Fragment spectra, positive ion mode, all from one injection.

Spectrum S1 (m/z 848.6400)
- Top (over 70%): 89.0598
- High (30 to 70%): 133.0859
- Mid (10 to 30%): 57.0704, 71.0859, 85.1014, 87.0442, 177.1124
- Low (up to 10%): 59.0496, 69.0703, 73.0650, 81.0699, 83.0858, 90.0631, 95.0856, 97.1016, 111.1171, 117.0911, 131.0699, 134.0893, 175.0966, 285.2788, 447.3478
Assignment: Fragments with one fitting formula: 97.1016 C7H13+, 89.0598 C4H9O2+, 87.0442 C4H7O2+, 85.1014 C6H13+, 71.0859 C5H11+, 57.0704 C4H9+. Often a marker: 89.0598 (polyethylene glycol unit); isomers are possible. No confident formula. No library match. Elutes at 5.0 min.

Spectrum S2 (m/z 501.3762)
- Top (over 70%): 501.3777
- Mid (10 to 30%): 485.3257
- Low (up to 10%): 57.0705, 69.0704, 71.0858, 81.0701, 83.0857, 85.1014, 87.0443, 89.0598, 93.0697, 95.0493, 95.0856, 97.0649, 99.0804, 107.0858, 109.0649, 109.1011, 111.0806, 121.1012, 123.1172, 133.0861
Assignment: Best ion formula, uncertain: C26H54NaO7+. Another ion of the same compound would help confirm this. (p = 0.86). Elutes at 4.9 min.
Peaks: 57.0705 C4H9+ | 69.0704 C5H9+ | 71.0858 C5H11+ | 81.0701 C6H9+ | 83.0857 C6H11+ | 85.1014 C6H13+ | 87.0443 C4H7O2+ | 93.0697 C7H9+ | 95.0493 C6H7O+ | 95.0856 C7H11+ | 97.0649 C6H9O+ | 99.0804 C6H11O+ | 107.0858 C8H11+ | 109.0649 C7H9O+ | 109.1011 C8H13+ | 111.0806 C7H11O+ | 123.1172 C9H15+ | 501.3777 C26H54NaO7+ (precursor)

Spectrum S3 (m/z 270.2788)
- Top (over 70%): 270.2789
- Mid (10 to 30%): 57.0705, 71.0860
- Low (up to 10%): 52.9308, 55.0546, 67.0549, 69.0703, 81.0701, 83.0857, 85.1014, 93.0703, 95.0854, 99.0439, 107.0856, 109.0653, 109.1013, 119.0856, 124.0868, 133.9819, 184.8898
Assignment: Best ion formula, uncertain: C17H36NO+. (p = 0.88). Elutes at 5.3 min.
Peaks: 55.0546 C4H7+ | 57.0705 C4H9+ | 67.0549 C5H7+ | 69.0703 C5H9+ | 71.0860 C5H11+ | 81.0701 C6H9+ | 83.0857 C6H11+ | 85.1014 C6H13+ | 93.0703 C7H9+ | 95.0854 C7H11+ | 107.0856 C8H11+ | 109.1013 C8H13+ | 270.2789 C17H36NO+ (precursor)

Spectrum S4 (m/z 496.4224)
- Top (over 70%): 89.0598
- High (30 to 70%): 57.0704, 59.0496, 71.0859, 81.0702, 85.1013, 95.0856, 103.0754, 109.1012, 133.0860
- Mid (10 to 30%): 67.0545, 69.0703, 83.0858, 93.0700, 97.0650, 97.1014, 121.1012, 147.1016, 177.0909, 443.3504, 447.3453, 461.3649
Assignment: Best ion formula, uncertain: C26H58NO7+. (p = 0.52). Elutes at 5.2 min.
Peaks: 57.0704 C4H9+ | 59.0496 C3H7O+ | 67.0545 C5H7+ | 69.0703 C5H9+ | 71.0859 C5H11+ | 81.0702 C6H9+ | 83.0858 C6H11+ | 85.1013 C6H13+ | 93.0700 C7H9+ | 95.0856 C7H11+ | 97.0650 C6H9O+ | 97.1014 C7H13+ | 103.0754 C5H11O2+ | 109.1012 C8H13+ | 147.1016 C7H15O3+ | 177.0909 C11H13O2+
Chance of each structure for C26H54O7 [M+NH4]+: 0.22 CCCCCCCCCCCCCOCCOCCOCCOCCOCCOCCOC | 0.04 3,6,9,12,15,18-Hexaoxadotriacontan-1-ol, CCCCCCCCCCCCCCOCCOCCOCCOCCOCCOCCO | 0.74 not listed

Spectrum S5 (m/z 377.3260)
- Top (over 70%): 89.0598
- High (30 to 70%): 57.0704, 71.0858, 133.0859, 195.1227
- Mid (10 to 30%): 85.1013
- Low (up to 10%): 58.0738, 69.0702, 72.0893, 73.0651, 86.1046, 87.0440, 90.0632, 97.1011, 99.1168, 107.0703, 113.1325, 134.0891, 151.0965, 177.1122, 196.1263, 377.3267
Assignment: Tentatively 2-[2-[2-(2-tridecoxyethoxy)ethoxy]ethoxy]ethanol, CCCCCCCCCCCCCOCCOCCOCCOCCO or a related isomer (C21H44O5, [M+H]+). (p = 0.58). Elutes at 4.8 min.
Peaks: 57.0704 C4H9+ | 71.0858 C5H11+ | 85.1013 C6H13+ | 107.0703 C4H11O3+ | 151.0965 C6H15O4+ | 195.1227 C8H19O5+ | 377.3267 C21H45O5+ (precursor)
Chance of each structure for C21H44O5 [M+H]+: 0.58 2-[2-[2-(2-tridecoxyethoxy)ethoxy]ethoxy]ethanol, CCCCCCCCCCCCCOCCOCCOCCOCCO | 0.42 not listed

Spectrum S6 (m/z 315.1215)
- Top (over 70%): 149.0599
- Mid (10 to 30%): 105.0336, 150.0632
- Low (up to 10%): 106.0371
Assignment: [M+H]+ of C18H18O5, probably Diethylene glycol dibenzoate, O=C(OCCOCCOC(=O)c1ccccc1)c1ccccc1. (p = 0.84). Elutes at 5.4 min.
Peaks: 105.0336 C7H5O+ benzoyl | 149.0599 C9H9O2+
Chance of each structure for C18H18O5 [M+H]+: 0.84 Diethylene glycol dibenzoate, O=C(OCCOCCOC(=O)c1ccccc1)c1ccccc1 | 0.16 not listed

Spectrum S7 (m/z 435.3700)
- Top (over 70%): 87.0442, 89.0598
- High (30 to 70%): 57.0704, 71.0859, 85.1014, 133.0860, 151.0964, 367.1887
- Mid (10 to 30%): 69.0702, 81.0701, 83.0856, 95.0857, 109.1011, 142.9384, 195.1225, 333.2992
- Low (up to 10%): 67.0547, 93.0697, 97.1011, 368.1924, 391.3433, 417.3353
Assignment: Best ion formula, uncertain: C24H51O6+. (p = 0.55). Elutes at 5.2 min.
Peaks: 57.0704 C4H9+ | 67.0547 C5H7+ | 69.0702 C5H9+ | 71.0859 C5H11+ | 81.0701 C6H9+ | 83.0856 C6H11+ | 85.1014 C6H13+ | 87.0442 C4H7O2+ | 93.0697 C7H9+ | 95.0857 C7H11+ | 97.1011 C7H13+ | 109.1011 C8H13+ | 151.0964 C6H15O4+ | 195.1225 C8H19O5+ | 333.2992 C19H41O4+ | 391.3433 C22H47O5+ loss of C2H4O
Chance of each structure for C24H50O6 [M+H]+: 0.43 CCCCCCCCCCCCCCOCCOCCOCCOCCOCCO | 0.57 not listed

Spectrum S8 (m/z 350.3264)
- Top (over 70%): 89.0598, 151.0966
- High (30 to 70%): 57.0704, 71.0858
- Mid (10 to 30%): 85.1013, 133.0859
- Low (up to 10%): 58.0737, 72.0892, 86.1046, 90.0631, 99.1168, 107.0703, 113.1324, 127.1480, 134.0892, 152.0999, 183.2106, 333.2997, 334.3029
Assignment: Tentatively 2-[2-(2-tridecoxyethoxy)ethoxy]ethanol, CCCCCCCCCCCCCOCCOCCOCCO or a related isomer (C19H40O4, [M+NH4]+). Likely class: Organooxygen compounds. (p = 0.59). Elutes at 4.8 min.
Peaks: 57.0704 C4H9+ | 71.0858 C5H11+ | 85.1013 C6H13+ | 107.0703 C4H11O3+ | 151.0966 C6H15O4+ | 333.2997 C19H41O4+ loss of NH3
Chance of each structure for C19H40O4 [M+NH4]+: 0.59 2-[2-(2-tridecoxyethoxy)ethoxy]ethanol, CCCCCCCCCCCCCOCCOCCOCCO | 0.07 2-[2-[2-(11-methyldodecoxy)ethoxy]ethoxy]ethanol, CC(C)CCCCCCCCCCOCCOCCOCCO | 0.34 not listed

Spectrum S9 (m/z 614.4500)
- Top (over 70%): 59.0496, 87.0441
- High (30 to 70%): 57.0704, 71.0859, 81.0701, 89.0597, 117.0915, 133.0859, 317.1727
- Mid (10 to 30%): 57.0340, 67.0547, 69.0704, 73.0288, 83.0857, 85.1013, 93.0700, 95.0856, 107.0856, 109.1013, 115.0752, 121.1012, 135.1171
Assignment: Best ion formula, uncertain: C30H64NO11+. This spectrum alone may not be enough to confirm it. (p = 0.58). Elutes at 5.1 min.
Peaks: 57.0340 C3H5O+ | 57.0704 C4H9+ | 59.0496 C3H7O+ | 67.0547 C5H7+ | 69.0704 C5H9+ | 71.0859 C5H11+ | 73.0288 C3H5O2+ | 81.0701 C6H9+ | 83.0857 C6H11+ | 85.1013 C6H13+ | 87.0441 C4H7O2+ | 89.0597 C4H9O2+ | 93.0700 C7H9+ | 95.0856 C7H11+ | 107.0856 C8H11+ | 109.1013 C8H13+ | 115.0752 C6H11O2+ | 117.0915 C6H13O2+ | 133.0859 C6H13O3+ | 135.1171 C10H15+ | 317.1727 C19H25O4+

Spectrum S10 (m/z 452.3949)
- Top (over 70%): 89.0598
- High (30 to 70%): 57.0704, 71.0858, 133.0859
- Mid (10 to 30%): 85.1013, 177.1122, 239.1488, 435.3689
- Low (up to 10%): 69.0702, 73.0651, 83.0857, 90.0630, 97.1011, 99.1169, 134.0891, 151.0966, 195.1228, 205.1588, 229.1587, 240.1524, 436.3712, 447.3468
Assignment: Tentatively CCCCCCCCCCCCCCOCCOCCOCCOCCOCCO or a related isomer (C24H50O6, [M+NH4]+). Likely class: Organooxygen compounds. (p = 0.55). Elutes at 5.0 min.
Peaks: 57.0704 C4H9+ | 69.0702 C5H9+ | 71.0858 C5H11+ | 83.0857 C6H11+ | 85.1013 C6H13+ | 151.0966 C6H15O4+ | 205.1588 C14H21O+ | 239.1488 C10H23O6+ | 435.3689 C24H51O6+ loss of NH3
Chance of each structure for C24H50O6 [M+NH4]+: 0.55 CCCCCCCCCCCCCCOCCOCCOCCOCCOCCO | 0.45 not listed

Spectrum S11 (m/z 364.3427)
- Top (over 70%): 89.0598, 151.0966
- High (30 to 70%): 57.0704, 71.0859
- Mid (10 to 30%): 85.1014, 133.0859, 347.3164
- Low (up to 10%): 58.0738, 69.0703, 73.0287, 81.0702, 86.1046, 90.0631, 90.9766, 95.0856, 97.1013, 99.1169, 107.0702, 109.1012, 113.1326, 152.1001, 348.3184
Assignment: Likely 2-[2-(2-tetradecoxyethoxy)ethoxy]ethanol, CCCCCCCCCCCCCCOCCOCCOCCO or a close isomer (C20H42O4, [M+NH4]+). (p = 0.70). Elutes at 5.0 min.
Peaks: 57.0704 C4H9+ | 71.0859 C5H11+ | 85.1014 C6H13+ | 107.0702 C4H11O3+ | 151.0966 C6H15O4+ | 347.3164 C20H43O4+ loss of NH3
Chance of each structure for C20H42O4 [M+NH4]+: 0.70 2-[2-(2-tetradecoxyethoxy)ethoxy]ethanol, CCCCCCCCCCCCCCOCCOCCOCCO | 0.30 not listed

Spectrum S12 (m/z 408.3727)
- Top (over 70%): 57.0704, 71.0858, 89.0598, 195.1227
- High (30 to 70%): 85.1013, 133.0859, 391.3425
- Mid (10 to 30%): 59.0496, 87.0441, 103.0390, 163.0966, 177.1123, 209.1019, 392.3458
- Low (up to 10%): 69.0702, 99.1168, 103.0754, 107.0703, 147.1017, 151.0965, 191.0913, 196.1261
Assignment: Fragments with one fitting formula: 107.0703 C4H11O3+, 103.0390 C4H7O3+, 99.1168 C7H15+, 89.0598 C4H9O2+, 87.0441 C4H7O2+, 85.1013 C6H13+, 71.0858 C5H11+, 69.0702 C5H9+, 59.0496 C3H7O+, 57.0704 C4H9+. Often a marker: 89.0598 (polyethylene glycol unit); isomers are possible. No confident formula. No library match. Elutes at 4.8 min.

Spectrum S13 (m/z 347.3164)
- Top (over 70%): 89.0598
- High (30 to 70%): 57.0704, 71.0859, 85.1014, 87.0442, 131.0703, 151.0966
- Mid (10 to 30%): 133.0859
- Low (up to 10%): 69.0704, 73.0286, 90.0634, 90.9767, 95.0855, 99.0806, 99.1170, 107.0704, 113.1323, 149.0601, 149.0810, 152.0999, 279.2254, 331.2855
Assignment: Tentatively 2-[2-(2-tetradecoxyethoxy)ethoxy]ethanol, CCCCCCCCCCCCCCOCCOCCOCCO or a related isomer (C20H42O4, [M+H]+). Likely class: Organooxygen compounds. (p = 0.69). Elutes at 5.0 min.
Peaks: 57.0704 C4H9+ | 71.0859 C5H11+ | 85.1014 C6H13+ | 87.0442 C4H7O2+ | 107.0704 C4H11O3+ | 131.0703 C6H11O3+ | 149.0810 C6H13O4+ | 151.0966 C6H15O4+
Chance of each structure for C20H42O4 [M+H]+: 0.69 2-[2-(2-tetradecoxyethoxy)ethoxy]ethanol, CCCCCCCCCCCCCCOCCOCCOCCO | 0.31 not listed

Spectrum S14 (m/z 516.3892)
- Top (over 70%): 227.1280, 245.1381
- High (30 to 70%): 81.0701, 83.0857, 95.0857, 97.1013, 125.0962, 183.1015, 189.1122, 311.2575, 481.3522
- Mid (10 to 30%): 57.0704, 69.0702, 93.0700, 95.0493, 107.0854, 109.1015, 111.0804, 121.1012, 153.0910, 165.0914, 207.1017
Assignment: Best ion formula, uncertain: C28H54NO7+. Elutes at 5.1 min.
Peaks: 57.0704 C4H9+ | 69.0702 C5H9+ | 81.0701 C6H9+ | 83.0857 C6H11+ | 93.0700 C7H9+ | 95.0493 C6H7O+ | 95.0857 C7H11+ | 97.1013 C7H13+ | 107.0854 C8H11+ | 109.1015 C8H13+ | 111.0804 C7H11O+ | 153.0910 C9H13O2+ | 165.0914 C10H13O2+ | 183.1015 C10H15O3+ | 189.1122 C9H17O4+ | 207.1017 C12H15O3+ | 227.1280 C12H19O4+ | 245.1381 C12H21O5+ | 311.2575 C19H35O3+ | 481.3522 C28H49O6+ loss of H2O + NH3

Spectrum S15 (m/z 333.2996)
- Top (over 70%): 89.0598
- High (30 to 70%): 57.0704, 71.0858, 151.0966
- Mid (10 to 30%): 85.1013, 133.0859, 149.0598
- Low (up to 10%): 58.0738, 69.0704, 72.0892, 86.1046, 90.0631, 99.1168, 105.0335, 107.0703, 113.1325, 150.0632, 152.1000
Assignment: Tentatively 2-[2-(2-tridecoxyethoxy)ethoxy]ethanol, CCCCCCCCCCCCCOCCOCCOCCO or a related isomer (C19H40O4, [M+H]+). (p = 0.65). Elutes at 4.8 min.
Peaks: 57.0704 C4H9+ | 71.0858 C5H11+ | 85.1013 C6H13+ | 107.0703 C4H11O3+ | 151.0966 C6H15O4+
Chance of each structure for C19H40O4 [M+H]+: 0.65 2-[2-(2-tridecoxyethoxy)ethoxy]ethanol, CCCCCCCCCCCCCOCCOCCOCCO | 0.04 2-[2-[2-(11-methyldodecoxy)ethoxy]ethoxy]ethanol, CC(C)CCCCCCCCCCOCCOCCOCCO | 0.31 not listed

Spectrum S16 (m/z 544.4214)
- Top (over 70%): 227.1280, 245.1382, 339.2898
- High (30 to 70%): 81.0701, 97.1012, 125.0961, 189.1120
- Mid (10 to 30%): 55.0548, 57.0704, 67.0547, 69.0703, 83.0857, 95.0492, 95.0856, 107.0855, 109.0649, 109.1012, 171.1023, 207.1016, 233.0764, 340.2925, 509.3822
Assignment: Best ion formula, uncertain: C30H58NO7+. Elutes at 5.4 min.
Peaks: 55.0548 C4H7+ | 57.0704 C4H9+ | 67.0547 C5H7+ | 69.0703 C5H9+ | 81.0701 C6H9+ | 83.0857 C6H11+ | 95.0492 C6H7O+ | 95.0856 C7H11+ | 97.1012 C7H13+ | 107.0855 C8H11+ | 109.0649 C7H9O+ | 109.1012 C8H13+ | 171.1023 C9H15O3+ | 189.1120 C9H17O4+ | 207.1016 C12H15O3+ | 227.1280 C12H19O4+ | 245.1382 C12H21O5+ | 339.2898 C21H39O3+ | 509.3822 C30H53O6+ loss of H2O + NH3

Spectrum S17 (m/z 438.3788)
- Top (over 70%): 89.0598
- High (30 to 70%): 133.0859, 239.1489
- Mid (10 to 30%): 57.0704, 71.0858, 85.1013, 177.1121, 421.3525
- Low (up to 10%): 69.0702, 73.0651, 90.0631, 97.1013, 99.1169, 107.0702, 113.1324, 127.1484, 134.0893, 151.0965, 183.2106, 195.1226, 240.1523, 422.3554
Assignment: Ion C23H52NO6+, likely [M+NH4]+ of C23H48O6; structure open. Likely class: Organooxygen compounds. (p = 0.90). Elutes at 4.8 min.
Peaks: 57.0704 C4H9+ | 71.0858 C5H11+ | 85.1013 C6H13+ | 151.0965 C6H15O4+ | 195.1226 C8H19O5+ | 239.1489 C10H23O6+ | 421.3525 C23H49O6+ loss of NH3
Chance of each structure for C23H48O6 [M+NH4]+: 0.30 2-[2-[2-[2-(2-tridecoxyethoxy)ethoxy]ethoxy]ethoxy]ethanol, CCCCCCCCCCCCCOCCOCCOCCOCCOCCO | 0.07 CCCCCCCCCCCC(C)OCCOCCOCCOCCOCCO (in silico) | 0.63 not listed

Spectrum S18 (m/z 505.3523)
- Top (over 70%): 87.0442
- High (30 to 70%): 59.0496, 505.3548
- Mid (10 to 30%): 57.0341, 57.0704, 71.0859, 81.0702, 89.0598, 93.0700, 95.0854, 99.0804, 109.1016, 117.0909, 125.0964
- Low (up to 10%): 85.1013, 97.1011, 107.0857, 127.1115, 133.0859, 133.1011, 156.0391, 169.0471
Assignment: Best ion formula, uncertain: C30H49O6+. This scan alone may not settle the call. (p = 0.80). Elutes at 4.9 min.
Peaks: 57.0341 C3H5O+ | 57.0704 C4H9+ | 59.0496 C3H7O+ | 71.0859 C5H11+ | 81.0702 C6H9+ | 85.1013 C6H13+ | 87.0442 C4H7O2+ | 93.0700 C7H9+ | 95.0854 C7H11+ | 97.1011 C7H13+ | 99.0804 C6H11O+ | 107.0857 C8H11+ | 109.1016 C8H13+ | 117.0909 C6H13O2+ | 127.1115 C8H15O+ | 133.1011 C10H13+ | 505.3548 C30H49O6+ (precursor)

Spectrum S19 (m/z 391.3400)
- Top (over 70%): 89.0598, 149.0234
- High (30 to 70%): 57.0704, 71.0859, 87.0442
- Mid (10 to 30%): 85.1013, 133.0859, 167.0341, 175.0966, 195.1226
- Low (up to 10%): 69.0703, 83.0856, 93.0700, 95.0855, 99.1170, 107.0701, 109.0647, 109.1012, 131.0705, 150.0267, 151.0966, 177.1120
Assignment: Ion C22H47O5+, likely [M+H]+ of C22H46O5; structure open. Likely class: Organooxygen compounds. (p = 0.96). Elutes at 5.0 min.
Peaks: 57.0704 C4H9+ | 69.0703 C5H9+ | 71.0859 C5H11+ | 85.1013 C6H13+ | 87.0442 C4H7O2+ | 93.0700 C7H9+ | 95.0855 C7H11+ | 107.0701 C4H11O3+ | 151.0966 C6H15O4+ | 175.0966 C8H15O4+ | 195.1226 C8H19O5+
Chance of each structure for C22H46O5 [M+H]+: 0.46 2-[2-[2-(2-tetradecoxyethoxy)ethoxy]ethoxy]ethanol, CCCCCCCCCCCCCCOCCOCCOCCOCCO | 0.54 not listed

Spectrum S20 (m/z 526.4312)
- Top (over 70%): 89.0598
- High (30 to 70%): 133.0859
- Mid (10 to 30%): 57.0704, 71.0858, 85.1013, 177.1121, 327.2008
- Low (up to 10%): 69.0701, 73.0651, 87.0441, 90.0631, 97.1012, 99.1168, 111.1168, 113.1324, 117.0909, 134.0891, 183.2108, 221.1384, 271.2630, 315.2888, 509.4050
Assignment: Tentatively CCCCCCCCCCCCCOCCOCCOCCOCCOCCOCCOCCO or a related isomer (C27H56O8, [M+NH4]+). Likely class: Organooxygen compounds. (p = 0.69). Elutes at 4.8 min.
Peaks: 57.0704 C4H9+ | 71.0858 C5H11+ | 73.0651 C4H9O+ | 85.1013 C6H13+ | 327.2008 C14H31O8+ | 509.4050 C27H57O8+ loss of NH3
Chance of each structure for C27H56O8 [M+NH4]+: 0.69 CCCCCCCCCCCCCOCCOCCOCCOCCOCCOCCOCCO | 0.04 CC(C)CCCCCCCCCCOCCOCCOCCOCCOCCOCCOCCO | 0.27 not listed

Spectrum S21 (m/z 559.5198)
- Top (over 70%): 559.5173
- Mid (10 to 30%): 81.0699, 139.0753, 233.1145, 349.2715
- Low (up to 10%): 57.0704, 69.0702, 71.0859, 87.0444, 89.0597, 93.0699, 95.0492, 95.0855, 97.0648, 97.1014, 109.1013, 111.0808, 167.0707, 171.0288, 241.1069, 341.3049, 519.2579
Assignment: Fragments with one fitting formula: 109.1013 C8H13+, 97.1014 C7H13+, 95.0855 C7H11+, 93.0699 C7H9+, 89.0597 C4H9O2+, 87.0444 C4H7O2+, 81.0699 C6H9+, 71.0859 C5H11+, 69.0702 C5H9+, 57.0704 C4H9+. Often a marker: 89.0597 (polyethylene glycol unit); isomers are possible. No confident formula. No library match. Elutes at 5.4 min.

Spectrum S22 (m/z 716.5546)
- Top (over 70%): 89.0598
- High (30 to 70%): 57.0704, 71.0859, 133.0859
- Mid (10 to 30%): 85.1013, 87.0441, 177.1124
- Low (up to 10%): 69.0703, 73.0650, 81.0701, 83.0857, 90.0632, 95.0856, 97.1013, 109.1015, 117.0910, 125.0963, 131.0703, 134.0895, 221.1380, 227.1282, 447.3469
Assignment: Tentatively CCCCCCCCCCCCCCOCCOCCOCCOCCOCCOCCOCCOCCOCCOCCOCCO or a related isomer (C36H74O12, [M+NH4]+). Likely class: Organooxygen compounds. (p = 0.55). Elutes at 4.9 min.
Peaks: 57.0704 C4H9+ | 69.0703 C5H9+ | 71.0859 C5H11+ | 73.0650 C4H9O+ | 81.0701 C6H9+ | 83.0857 C6H11+ | 85.1013 C6H13+ | 87.0441 C4H7O2+ | 89.0598 C4H9O2+ | 95.0856 C7H11+ | 97.1013 C7H13+ | 117.0910 C6H13O2+ | 133.0859 C6H13O3+ | 177.1124 C8H17O4+ | 227.1282 C12H19O4+
Chance of each structure for C36H74O12 [M+NH4]+: 0.55 CCCCCCCCCCCCCCOCCOCCOCCOCCOCCOCCOCCOCCOCCOCCOCCO | 0.45 not listed

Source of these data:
Organism: Homo sapiens
MS platform: Q Exactive
Extract: ethanol-water (9:1)
Material: arm skin swab
Method: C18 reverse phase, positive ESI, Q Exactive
Time: day 4
